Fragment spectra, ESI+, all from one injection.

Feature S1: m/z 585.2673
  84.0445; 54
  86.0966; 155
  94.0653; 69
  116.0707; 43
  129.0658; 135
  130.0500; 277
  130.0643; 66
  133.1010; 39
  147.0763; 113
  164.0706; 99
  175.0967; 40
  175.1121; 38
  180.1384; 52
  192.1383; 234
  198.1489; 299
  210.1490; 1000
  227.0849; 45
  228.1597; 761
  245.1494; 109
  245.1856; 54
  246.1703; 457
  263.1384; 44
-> Ranked ion formulas (unconfirmed): C27H41N2O12+, score 0.15. Small ions: 147.0763 C5H11N2O3+, 130.0500 C5H8NO3+, 129.0658 C5H9N2O2+, 94.0653 C6H8N+, 86.0966 C5H12N+, 84.0445 C4H6NO+. Retention time: 2.0 min.

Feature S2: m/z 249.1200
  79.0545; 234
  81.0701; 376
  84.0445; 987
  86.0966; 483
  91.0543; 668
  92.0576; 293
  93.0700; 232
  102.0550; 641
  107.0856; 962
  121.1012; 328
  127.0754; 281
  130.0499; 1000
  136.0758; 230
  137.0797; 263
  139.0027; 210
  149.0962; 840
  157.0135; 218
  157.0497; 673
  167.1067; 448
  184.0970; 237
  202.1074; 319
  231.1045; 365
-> Small ions: 149.0962 C10H13O+, 136.0758 C8H10NO+, 130.0499 C5H8NO3+, 127.0754 C7H11O2+, 121.1012 C9H13+, 107.0856 C8H11+, 102.0550 C4H8NO2+, 93.0700 C7H9+, 91.0543 C7H7+, 86.0966 C5H12N+, 84.0445 C4H6NO+, 81.0701 C6H9+, 79.0545 C6H7+. Retention time: 2.0 min.

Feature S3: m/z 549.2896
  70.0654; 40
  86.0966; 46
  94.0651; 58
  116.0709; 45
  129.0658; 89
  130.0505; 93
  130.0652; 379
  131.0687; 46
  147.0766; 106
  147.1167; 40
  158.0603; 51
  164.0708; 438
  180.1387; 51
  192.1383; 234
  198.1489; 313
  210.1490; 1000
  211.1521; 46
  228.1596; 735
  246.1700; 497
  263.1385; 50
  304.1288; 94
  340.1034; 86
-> Small ions: 147.0766 C5H11N2O3+, 130.0652 C9H8N+, 130.0505 C5H8NO3+, 129.0658 C5H9N2O2+, 94.0651 C6H8N+. Retention time: 2.0 min.

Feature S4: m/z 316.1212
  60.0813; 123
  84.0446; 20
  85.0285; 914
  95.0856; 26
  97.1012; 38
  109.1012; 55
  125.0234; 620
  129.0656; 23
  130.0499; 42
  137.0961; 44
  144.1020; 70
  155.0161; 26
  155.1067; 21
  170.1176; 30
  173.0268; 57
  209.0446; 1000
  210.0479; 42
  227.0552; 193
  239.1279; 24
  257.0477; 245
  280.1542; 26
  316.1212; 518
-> C14H22NO5S+; most likely C14H22NO5S as [M]+. No structure assigned. Retention time: 2.0 min.
Assigned peaks: 316.1212 = C14H22NO5S+ precursor; 257.0477 = C11H13O5S+; 209.0446 = C10H9O5+; 173.0268 = C7H9O3S+; 144.1020 = C7H14NO2+; 137.0961 = C9H13O+; 130.0499 = C5H8NO3+; 125.0234 = C6H5O3+; 109.1012 = C8H13+; 85.0285 = C4H5O2+; 60.0813 = C3H10N+
Possible structures for C14H22NO5S [M]+ (probability): CSCc1ccc(C(=O)OC(CC(=O)O)C[N+](C)(C)C)o1 (in silico) 18%; something else 82%

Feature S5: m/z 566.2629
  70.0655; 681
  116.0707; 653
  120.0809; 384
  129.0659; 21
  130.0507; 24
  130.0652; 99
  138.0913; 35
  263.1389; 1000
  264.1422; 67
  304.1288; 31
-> Best ion formula, uncertain: C29H36N5O7+. Retention time: 2.0 min.
Assigned peaks: 263.1389 = C14H19N2O3+; 130.0652 = C9H8N+; 120.0809 = C8H10N+; 116.0707 = C5H10NO2+; 70.0655 = C4H8N+

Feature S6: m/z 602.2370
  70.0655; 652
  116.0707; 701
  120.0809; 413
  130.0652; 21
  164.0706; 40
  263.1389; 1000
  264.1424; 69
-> Best ion formula, uncertain: C29H36N3O11+. Retention time: 2.0 min.
Assigned peaks: 263.1389 = C14H19N2O3+; 164.0706 = C9H10NO2+; 120.0809 = C8H10N+; 116.0707 = C5H10NO2+; 70.0655 = C4H8N+

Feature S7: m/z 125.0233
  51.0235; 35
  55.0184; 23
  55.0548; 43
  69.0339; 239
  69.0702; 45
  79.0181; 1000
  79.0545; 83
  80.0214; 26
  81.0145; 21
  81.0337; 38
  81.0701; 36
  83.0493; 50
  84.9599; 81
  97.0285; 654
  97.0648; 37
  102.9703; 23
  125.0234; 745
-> C6H5O3+; most likely C6H4O3 as [M+H]+. No structure assigned. Retention time: 2.0 min.
Assigned peaks: 125.0234 = C6H5O3+ precursor; 97.0285 = C5H5O2+; 79.0181 = C5H3O+; 69.0339 = C4H5O+
Possible structures for C6H4O3 [M+H]+ (probability): 2,5-Furandicarboxaldehyde, O=Cc1ccc(C=O)o1 6%; 6-oxopyran-3-carbaldehyde, O=Cc1ccc(=O)oc1 4%; 2-(5-oxofuran-2-ylidene)acetaldehyde, O=CC=C1C=CC(=O)O1 4%; 7,8-dioxabicyclo[4.2.0]octa-1,3,5-trien-2-ol, Oc1cccc2ooc12 3%; something else 83%

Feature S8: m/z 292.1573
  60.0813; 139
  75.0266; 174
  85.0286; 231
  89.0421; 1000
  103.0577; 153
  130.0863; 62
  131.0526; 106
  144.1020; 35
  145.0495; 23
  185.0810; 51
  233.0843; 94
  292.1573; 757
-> Best ion formula, uncertain: C13H26NO4S+. This scan alone may not settle the call. Retention time: 2.0 min.
Assigned peaks: 292.1573 = C13H26NO4S+ precursor; 233.0843 = C10H17O4S+; 185.0810 = C9H13O4+; 131.0526 = C6H11OS+; 130.0863 = C6H12NO2+; 103.0577 = C5H11S+; 89.0421 = C4H9S+; 85.0286 = C4H5O2+; 75.0266 = C3H7S+; 60.0813 = C3H10N+

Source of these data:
Source: Homo sapiens
MS platform: Q Exactive
This injection: clinical group: healthy; method: C18 positive ESI, Q Exactive; material: urine; extract: methanol
Title: Amerindians UrbanizationGradient
